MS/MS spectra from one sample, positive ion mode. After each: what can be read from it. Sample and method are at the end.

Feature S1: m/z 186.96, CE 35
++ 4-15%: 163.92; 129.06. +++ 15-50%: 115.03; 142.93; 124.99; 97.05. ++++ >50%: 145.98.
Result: Reads as inorganic or metal-containing ion. This scan alone may not settle the call. Retention 633 s.

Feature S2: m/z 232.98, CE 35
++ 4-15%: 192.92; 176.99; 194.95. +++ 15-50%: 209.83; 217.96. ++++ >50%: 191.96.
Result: Reads as inorganic or metal-containing ion. This scan alone may not settle the call. Retention 634 s.

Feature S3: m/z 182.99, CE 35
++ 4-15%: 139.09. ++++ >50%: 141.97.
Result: Reads as inorganic or metal-containing ion. This scan alone may not settle the call. Retention 635 s.

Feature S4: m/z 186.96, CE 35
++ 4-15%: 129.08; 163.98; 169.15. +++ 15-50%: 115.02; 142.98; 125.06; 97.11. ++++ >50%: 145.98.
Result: Reads as inorganic or metal-containing ion. This scan alone may not settle the call. Retention 635 s.

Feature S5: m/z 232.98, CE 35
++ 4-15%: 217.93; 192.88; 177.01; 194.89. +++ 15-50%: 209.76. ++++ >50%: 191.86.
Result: Reads as inorganic or metal-containing ion. Retention 637 s.

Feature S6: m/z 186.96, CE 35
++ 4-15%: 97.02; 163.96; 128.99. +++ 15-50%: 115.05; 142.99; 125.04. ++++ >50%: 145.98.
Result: Reads as inorganic or metal-containing ion. This scan alone may not settle the call. Retention 638 s.

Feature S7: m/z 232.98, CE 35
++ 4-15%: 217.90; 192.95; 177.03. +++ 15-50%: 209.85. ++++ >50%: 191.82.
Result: Reads as inorganic or metal-containing ion. Retention 639 s.

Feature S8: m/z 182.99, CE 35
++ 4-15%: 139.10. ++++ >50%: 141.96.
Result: Reads as inorganic or metal-containing ion. Retention 640 s.

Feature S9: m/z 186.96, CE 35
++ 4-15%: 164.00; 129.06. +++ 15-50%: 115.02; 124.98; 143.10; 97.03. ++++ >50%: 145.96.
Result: Reads as inorganic or metal-containing ion. This scan alone may not settle the call. Retention 641 s.

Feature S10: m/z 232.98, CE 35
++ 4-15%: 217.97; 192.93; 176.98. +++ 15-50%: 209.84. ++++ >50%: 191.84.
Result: Reads as inorganic or metal-containing ion. Retention 642 s.

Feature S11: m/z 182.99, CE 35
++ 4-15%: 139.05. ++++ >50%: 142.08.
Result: Reads as inorganic or metal-containing ion. This scan alone may not settle the call. Retention 643 s.

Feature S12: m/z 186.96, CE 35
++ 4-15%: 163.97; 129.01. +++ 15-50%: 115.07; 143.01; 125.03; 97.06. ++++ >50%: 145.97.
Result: Reads as inorganic or metal-containing ion. This scan alone may not settle the call. Retention 643 s.

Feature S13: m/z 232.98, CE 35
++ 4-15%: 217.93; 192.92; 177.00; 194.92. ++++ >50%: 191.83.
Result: Reads as inorganic or metal-containing ion. Retention 645 s.

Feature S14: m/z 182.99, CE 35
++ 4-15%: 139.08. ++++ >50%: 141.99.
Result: Reads as inorganic or metal-containing ion. This scan alone may not settle the call. Retention 645 s.

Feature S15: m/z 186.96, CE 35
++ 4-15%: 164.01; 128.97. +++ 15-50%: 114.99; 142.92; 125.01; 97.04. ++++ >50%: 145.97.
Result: Reads as inorganic or metal-containing ion. This scan alone may not settle the call. Retention 646 s.

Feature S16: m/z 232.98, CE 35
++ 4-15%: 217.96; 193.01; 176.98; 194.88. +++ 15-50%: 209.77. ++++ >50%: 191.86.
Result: Reads as inorganic or metal-containing ion. This scan alone may not settle the call. Retention 647 s.

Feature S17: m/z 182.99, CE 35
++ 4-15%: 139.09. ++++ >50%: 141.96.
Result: Reads as inorganic or metal-containing ion. Retention 648 s.

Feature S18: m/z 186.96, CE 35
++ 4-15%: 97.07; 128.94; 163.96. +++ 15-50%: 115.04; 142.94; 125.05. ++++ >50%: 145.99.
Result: Reads as inorganic or metal-containing ion. This scan alone may not settle the call. Retention 649 s.

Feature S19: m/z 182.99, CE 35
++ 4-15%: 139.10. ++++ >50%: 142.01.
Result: Reads as inorganic or metal-containing ion. This scan alone may not settle the call. Retention 650 s.

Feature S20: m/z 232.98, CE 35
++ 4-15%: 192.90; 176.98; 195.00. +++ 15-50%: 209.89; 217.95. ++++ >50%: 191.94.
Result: Reads as inorganic or metal-containing ion. Retention 652 s.

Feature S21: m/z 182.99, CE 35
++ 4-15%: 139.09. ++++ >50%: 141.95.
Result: Reads as inorganic or metal-containing ion. This scan alone may not settle the call. Retention 653 s.

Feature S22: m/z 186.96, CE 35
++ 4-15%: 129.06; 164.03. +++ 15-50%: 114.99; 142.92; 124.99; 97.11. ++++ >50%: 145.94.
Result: Reads as inorganic or metal-containing ion. This scan alone may not settle the call. Retention 653 s.

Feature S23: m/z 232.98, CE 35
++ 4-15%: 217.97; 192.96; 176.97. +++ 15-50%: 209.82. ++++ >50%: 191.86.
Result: Reads as inorganic or metal-containing ion. Retention 655 s.

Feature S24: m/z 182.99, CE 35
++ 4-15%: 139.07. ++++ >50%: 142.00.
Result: Reads as inorganic or metal-containing ion. This scan alone may not settle the call. Retention 656 s.

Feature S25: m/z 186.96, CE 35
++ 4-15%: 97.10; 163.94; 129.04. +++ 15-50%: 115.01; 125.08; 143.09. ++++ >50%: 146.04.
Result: Reads as inorganic or metal-containing ion. This scan alone may not settle the call. Retention 656 s.

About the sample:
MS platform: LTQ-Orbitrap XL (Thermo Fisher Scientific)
Run details: blank injection
Study: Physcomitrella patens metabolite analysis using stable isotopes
